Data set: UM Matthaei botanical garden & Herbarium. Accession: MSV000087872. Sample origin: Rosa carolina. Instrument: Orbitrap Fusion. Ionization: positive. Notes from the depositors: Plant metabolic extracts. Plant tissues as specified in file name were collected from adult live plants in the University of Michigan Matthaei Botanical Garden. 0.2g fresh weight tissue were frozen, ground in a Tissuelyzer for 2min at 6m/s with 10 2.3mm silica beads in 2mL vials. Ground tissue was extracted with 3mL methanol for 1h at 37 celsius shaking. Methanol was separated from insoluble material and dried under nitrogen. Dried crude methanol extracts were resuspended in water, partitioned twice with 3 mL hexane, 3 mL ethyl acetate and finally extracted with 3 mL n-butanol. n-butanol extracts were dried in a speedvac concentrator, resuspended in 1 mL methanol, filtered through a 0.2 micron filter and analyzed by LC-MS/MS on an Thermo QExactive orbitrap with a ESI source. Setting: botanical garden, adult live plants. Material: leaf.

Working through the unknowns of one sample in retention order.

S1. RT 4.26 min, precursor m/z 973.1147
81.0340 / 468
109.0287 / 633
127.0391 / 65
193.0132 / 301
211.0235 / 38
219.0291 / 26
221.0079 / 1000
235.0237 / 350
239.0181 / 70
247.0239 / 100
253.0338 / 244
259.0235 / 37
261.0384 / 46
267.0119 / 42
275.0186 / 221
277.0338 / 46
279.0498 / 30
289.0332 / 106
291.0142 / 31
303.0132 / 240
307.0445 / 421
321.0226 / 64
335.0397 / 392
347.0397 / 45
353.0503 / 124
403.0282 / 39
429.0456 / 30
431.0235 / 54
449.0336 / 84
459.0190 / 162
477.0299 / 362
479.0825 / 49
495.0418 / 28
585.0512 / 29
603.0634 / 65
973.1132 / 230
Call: Likely formula C41H32O28 ([M+H]+, ion C41H33O28+). Likely class: Tannins. Estimated probability 0.78.
Fragment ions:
- 81.0340 C5H5O+
- 109.0287 C6H5O2+
- 127.0391 C6H7O3+
- 193.0132 C9H5O5+
- 235.0237 C11H7O6+
- 239.0181 C10H7O7+
- 247.0239 C12H7O6+
- 253.0338 C11H9O7+
- 261.0384 C13H9O6+
- 275.0186 C13H7O7+
- 277.0338 C13H9O7+
- 289.0332 C14H9O7+
- 307.0445 C14H11O8+
- 335.0397 C15H11O9+
- 347.0397 C16H11O9+
- 353.0503 C15H13O10+
- 431.0235 C19H11O12+
- 449.0336 C19H13O13+
- 459.0190 C20H11O13+
- 477.0299 C20H13O14+
- 479.0825 C21H19O13+
- 603.0634 C26H19O17+
- 973.1132 C41H33O28+ precursor

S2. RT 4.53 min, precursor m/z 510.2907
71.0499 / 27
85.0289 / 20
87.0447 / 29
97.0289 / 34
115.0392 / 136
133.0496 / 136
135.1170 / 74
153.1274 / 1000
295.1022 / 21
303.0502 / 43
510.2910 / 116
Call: Tentative composition C23H44NO11+. Estimated probability 0.61.
Fragment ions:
- 115.0392 C5H7O3+
- 133.0496 C5H9O4+
- 135.1170 C10H15+
- 153.1274 C10H17O+
- 510.2910 C23H44NO11+ precursor

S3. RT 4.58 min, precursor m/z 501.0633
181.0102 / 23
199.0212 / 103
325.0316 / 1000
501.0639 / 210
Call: [M+Na]+ of C21H18O13; probably Quercetin-3-O-glucuronide, O=C(O)C1OC(Oc2c(-c3ccc(O)c(O)c3)oc3cc(O)cc(O)c3c2=O)C(O)C(O)C1O or a near isomer. Likely class: Flavonoids. Estimated probability 0.84.
Possible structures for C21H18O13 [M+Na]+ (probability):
- Quercetin-3-O-glucuronide, O=C(O)C1OC(Oc2c(-c3ccc(O)c(O)c3)oc3cc(O)cc(O)c3c2=O)C(O)C(O)C1O (0.84)
- not listed (0.16)
Fragment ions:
- 199.0212 C6H8NaO6+
- 325.0316 C15H10NaO7+
- 501.0639 C21H18NaO13+ precursor

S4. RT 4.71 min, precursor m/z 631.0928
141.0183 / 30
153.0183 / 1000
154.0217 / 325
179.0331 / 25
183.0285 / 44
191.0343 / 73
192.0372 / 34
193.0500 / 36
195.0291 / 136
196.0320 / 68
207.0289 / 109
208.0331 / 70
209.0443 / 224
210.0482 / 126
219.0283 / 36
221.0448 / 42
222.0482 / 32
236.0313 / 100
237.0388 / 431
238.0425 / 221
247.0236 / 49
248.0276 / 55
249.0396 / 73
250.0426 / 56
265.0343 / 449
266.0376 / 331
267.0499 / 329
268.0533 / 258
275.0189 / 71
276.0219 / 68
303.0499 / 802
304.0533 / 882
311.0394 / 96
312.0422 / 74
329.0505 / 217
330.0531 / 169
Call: [M+H]+ of C28H22O17; a weak lead is O=C(OC1C(Oc2c(-c3ccc(O)c(O)c3)oc3cc(O)cc(O)c3c2=O)OC(C(=O)O)C(O)C1O)c1cc(O)c(O)c(O)c1 or something close to it. Likely class: Flavonoids. Estimated probability 0.52.
Possible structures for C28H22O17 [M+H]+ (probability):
- O=C(OC1C(Oc2c(-c3ccc(O)c(O)c3)oc3cc(O)cc(O)c3c2=O)OC(C(=O)O)C(O)C1O)c1cc(O)c(O)c(O)c1 (0.35)
- not listed (0.65)
Fragment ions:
- 153.0183 C7H5O4+
- 183.0285 C8H7O5+
- 191.0343 C10H7O4+
- 195.0291 C9H7O5+
- 207.0289 C10H7O5+
- 209.0443 C10H9O5+
- 221.0448 C11H9O5+
- 236.0313 C11H8O6+•
- 237.0388 C11H9O6+
- 247.0236 C12H7O6+
- 249.0396 C12H9O6+
- 265.0343 C12H9O7+
- 267.0499 C12H11O7+
- 275.0189 C13H7O7+
- 303.0499 C15H11O7+
- 311.0394 C13H11O9+
- 329.0505 C13H13O10+

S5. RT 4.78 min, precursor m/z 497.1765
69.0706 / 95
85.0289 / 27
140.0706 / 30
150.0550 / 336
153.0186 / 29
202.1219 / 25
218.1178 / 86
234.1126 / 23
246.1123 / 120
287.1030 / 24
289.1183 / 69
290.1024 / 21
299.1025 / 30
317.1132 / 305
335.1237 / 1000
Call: Likely formula C22H28N2O11 ([M+H]+, ion C22H29N2O11+). Estimated probability 0.72.
Fragment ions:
- 69.0706 C5H9+
- 150.0550 C8H8NO2+
- 218.1178 C13H16NO2+
- 246.1123 C14H16NO3+
- 289.1183 C15H17N2O4+
- 317.1132 C16H17N2O5+
- 335.1237 C16H19N2O6+

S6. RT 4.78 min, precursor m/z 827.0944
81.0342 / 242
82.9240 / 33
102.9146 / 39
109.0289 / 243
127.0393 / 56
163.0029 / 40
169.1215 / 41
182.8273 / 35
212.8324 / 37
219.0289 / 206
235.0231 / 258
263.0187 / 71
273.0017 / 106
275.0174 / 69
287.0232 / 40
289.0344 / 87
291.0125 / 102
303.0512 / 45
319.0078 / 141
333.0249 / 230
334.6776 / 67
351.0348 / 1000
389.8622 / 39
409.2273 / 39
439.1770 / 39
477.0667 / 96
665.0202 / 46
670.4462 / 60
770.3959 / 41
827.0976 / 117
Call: Tentative composition C36H27O23+. Estimated probability 0.68.
Fragment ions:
- 81.0342 C5H5O+
- 109.0289 C6H5O2+
- 127.0393 C6H7O3+
- 219.0289 C11H7O5+
- 235.0231 C11H7O6+
- 263.0187 C12H7O7+
- 289.0344 C14H9O7+
- 291.0125 C13H7O8+
- 303.0512 C15H11O7+
- 333.0249 C15H9O9+
- 351.0348 C15H11O10+
- 477.0667 C21H17O13+
- 827.0976 C36H27O23+ precursor

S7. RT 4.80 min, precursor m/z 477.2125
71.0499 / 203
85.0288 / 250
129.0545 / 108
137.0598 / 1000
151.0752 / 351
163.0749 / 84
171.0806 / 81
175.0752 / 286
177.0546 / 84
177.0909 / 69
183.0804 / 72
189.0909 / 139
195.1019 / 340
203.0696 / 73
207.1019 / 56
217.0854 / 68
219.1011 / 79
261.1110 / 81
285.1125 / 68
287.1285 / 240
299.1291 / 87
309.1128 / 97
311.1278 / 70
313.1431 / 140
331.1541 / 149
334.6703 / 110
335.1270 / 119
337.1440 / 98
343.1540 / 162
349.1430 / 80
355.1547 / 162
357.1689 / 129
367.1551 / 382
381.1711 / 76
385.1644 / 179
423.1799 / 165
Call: Likely formula C25H32O9 ([M+H]+, ion C25H33O9+). Estimated probability 0.84.
Fragment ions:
- 71.0499 C4H7O+
- 85.0288 C4H5O2+
- 129.0545 C6H9O3+
- 137.0598 C8H9O2+
- 151.0752 C9H11O2+
- 163.0749 C10H11O2+
- 171.0806 C12H11O+
- 175.0752 C11H11O2+
- 177.0546 C10H9O3+
- 177.0909 C11H13O2+
- 183.0804 C13H11O+
- 189.0909 C12H13O2+
- 195.1019 C11H15O3+
- 203.0696 C12H11O3+
- 207.1019 C12H15O3+
- 217.0854 C13H13O3+
- 219.1011 C13H15O3+
- 285.1125 C17H17O4+
- 287.1285 C17H19O4+
- 299.1291 C18H19O4+
- 311.1278 C19H19O4+
- 313.1431 C19H21O4+
- 331.1541 C19H23O5+
- 343.1540 C20H23O5+
- 349.1430 C22H21O4+
- 355.1547 C21H23O5+
- 357.1689 C21H25O5+
- 367.1551 C22H23O5+
- 381.1711 C23H25O5+
- 385.1644 C22H25O6+
- 423.1799 C25H27O6+

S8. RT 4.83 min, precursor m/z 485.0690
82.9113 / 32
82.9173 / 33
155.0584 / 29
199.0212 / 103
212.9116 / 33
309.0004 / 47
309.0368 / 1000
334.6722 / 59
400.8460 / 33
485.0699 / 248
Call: [M+Na]+ of C21H18O12; probably Scutellarein-7-glucuronide, O=C(O)C1OC(Oc2cc3oc(-c4ccc(O)cc4)cc(=O)c3c(O)c2O)C(O)C(O)C1O or a near isomer. Likely class: Flavonoids. Estimated probability 0.79.
Possible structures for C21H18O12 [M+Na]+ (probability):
- Scutellarein-7-glucuronide, O=C(O)C1OC(Oc2cc3oc(-c4ccc(O)cc4)cc(=O)c3c(O)c2O)C(O)C(O)C1O (0.18)
- Kaempferol 3-glucuronide, O=C(O)C1OC(Oc2c(-c3ccc(O)cc3)oc3cc(O)cc(O)c3c2=O)C(O)C(O)C1O (0.07)
- Luteolin 7-glucuronide, O=C(O)C1OC(Oc2cc(O)c3c(=O)cc(-c4ccc(O)c(O)c4)oc3c2)C(O)C(O)C1O (0.06)
- not listed (0.69)
Fragment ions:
- 199.0212 C6H8NaO6+
- 309.0368 C15H10NaO6+
- 485.0699 C21H18NaO12+ precursor

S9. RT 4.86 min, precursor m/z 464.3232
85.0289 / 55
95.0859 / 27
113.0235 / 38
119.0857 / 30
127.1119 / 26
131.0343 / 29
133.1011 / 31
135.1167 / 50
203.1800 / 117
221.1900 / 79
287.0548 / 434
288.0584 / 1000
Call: Tentative composition C23H46NO8+. Some main peaks are unassigned, so the spectrum may be mixed.

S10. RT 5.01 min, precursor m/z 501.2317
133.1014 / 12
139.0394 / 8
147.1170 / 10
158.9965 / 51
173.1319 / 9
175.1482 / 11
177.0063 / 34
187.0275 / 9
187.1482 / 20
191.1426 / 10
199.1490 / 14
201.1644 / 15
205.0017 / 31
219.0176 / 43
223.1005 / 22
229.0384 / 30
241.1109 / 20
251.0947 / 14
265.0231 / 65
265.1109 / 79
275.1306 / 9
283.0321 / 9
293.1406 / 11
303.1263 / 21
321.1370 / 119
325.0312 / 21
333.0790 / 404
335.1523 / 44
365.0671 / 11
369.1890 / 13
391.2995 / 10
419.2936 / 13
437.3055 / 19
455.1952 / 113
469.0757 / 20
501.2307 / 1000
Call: Tentative composition C22H38NaO11+. This scan alone may not settle the call.

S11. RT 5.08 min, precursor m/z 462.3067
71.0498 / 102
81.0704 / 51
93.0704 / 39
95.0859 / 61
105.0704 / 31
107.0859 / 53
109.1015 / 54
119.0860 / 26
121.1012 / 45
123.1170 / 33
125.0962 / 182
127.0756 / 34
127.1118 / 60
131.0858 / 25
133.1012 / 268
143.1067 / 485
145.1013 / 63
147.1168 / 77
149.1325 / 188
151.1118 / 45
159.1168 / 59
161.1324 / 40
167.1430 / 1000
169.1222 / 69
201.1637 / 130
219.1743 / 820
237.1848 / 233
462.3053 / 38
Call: Likely formula C23H40O8 ([M+NH4]+, ion C23H44NO8+). Estimated probability 0.81.
Fragment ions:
- 71.0498 C4H7O+
- 81.0704 C6H9+
- 95.0859 C7H11+
- 107.0859 C8H11+
- 109.1015 C8H13+
- 121.1012 C9H13+
- 125.0962 C8H13O+
- 127.1118 C8H15O+
- 133.1012 C10H13+
- 143.1067 C8H15O2+
- 145.1013 C11H13+
- 147.1168 C11H15+
- 149.1325 C11H17+
- 151.1118 C10H15O+
- 159.1168 C12H15+
- 167.1430 C11H19O+
- 169.1222 C10H17O2+
- 201.1637 C15H21+
- 219.1743 C15H23O+
- 237.1848 C15H25O2+
- 462.3053 C23H44NO8+ precursor

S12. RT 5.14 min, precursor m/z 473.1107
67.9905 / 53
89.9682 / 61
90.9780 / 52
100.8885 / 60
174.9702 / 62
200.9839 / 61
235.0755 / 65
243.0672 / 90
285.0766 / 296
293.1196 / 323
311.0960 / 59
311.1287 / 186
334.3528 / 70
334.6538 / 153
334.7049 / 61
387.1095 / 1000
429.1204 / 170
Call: Neutral losses: CO2 to 429.1204, C3H2O3 to 387.1095.

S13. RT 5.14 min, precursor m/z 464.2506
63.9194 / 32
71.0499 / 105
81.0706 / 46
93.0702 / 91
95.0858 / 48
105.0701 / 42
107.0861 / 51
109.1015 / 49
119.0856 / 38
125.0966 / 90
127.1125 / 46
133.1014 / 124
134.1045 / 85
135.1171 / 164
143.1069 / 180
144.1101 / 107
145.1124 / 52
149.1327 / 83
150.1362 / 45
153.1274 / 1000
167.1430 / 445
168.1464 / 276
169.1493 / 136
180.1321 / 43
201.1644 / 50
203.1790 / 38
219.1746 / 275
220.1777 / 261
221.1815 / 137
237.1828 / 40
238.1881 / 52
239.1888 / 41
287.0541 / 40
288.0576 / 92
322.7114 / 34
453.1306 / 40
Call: Likely formula C21H34O10 ([M+NH4]+, ion C21H38NO10+). This scan alone may not settle the call. Estimated probability 0.87.
Fragment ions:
- 71.0499 C4H7O+
- 81.0706 C6H9+
- 93.0702 C7H9+
- 95.0858 C7H11+
- 105.0701 C8H9+
- 107.0861 C8H11+
- 109.1015 C8H13+
- 125.0966 C8H13O+
- 127.1125 C8H15O+
- 133.1014 C10H13+
- 135.1171 C10H15+
- 143.1069 C8H15O2+
- 149.1327 C11H17+
- 153.1274 C10H17O+
- 167.1430 C11H19O+
- 201.1644 C15H21+
- 219.1746 C15H23O+

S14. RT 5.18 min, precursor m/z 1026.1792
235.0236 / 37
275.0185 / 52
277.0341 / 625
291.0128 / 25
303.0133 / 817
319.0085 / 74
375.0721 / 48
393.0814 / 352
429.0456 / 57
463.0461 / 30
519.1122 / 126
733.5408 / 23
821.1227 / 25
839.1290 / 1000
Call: Tentative composition C45H40NO27+. Likely class: Tannins. Estimated probability 0.81.
Fragment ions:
- 275.0185 C13H7O7+
- 277.0341 C13H9O7+
- 375.0721 C18H15O9+
- 393.0814 C18H17O10+
- 429.0456 C20H13O11+
- 519.1122 C24H23O13+
- 839.1290 C38H31O22+

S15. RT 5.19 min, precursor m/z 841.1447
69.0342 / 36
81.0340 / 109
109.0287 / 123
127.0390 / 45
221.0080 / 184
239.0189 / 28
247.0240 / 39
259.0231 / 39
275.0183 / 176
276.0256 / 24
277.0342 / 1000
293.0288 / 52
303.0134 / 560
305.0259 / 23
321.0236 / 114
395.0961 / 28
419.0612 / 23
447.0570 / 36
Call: Tentative composition C38H33O22+. Estimated probability 0.64.
Fragment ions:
- 81.0340 C5H5O+
- 109.0287 C6H5O2+
- 127.0390 C6H7O3+
- 275.0183 C13H7O7+
- 277.0342 C13H9O7+
- 293.0288 C13H9O8+
- 321.0236 C14H9O9+

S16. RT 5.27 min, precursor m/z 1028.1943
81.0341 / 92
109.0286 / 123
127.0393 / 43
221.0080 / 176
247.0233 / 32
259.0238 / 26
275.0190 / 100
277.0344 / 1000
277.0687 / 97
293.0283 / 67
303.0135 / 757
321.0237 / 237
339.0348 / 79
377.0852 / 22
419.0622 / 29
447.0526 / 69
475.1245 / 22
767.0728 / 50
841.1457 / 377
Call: Likely formula C45H38O27 ([M+NH4]+, ion C45H42NO27+). Likely class: Tannins. Estimated probability 0.86.
Possible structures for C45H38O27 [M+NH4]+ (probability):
- CCCCOC(=O)CC1C(=O)OC2C3COC(=O)c4cc(O)c(O)c(O)c4-c4c(cc(O)c(O)c4O)C(=O)OC2C(OC(=O)c2cc(O)c(O)c4c2C1C(O)C(=O)O4)C(OC(=O)c1cc(O)c(O)c(O)c1)O3 (in silico) (0.15)
- not listed (0.85)
Fragment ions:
- 81.0341 C5H5O+
- 109.0286 C6H5O2+
- 127.0393 C6H7O3+
- 275.0190 C13H7O7+
- 277.0344 C13H9O7+
- 293.0283 C13H9O8+
- 321.0237 C14H9O9+
- 339.0348 C14H11O10+
- 767.0728 C34H23O21+
- 841.1457 C38H33O22+
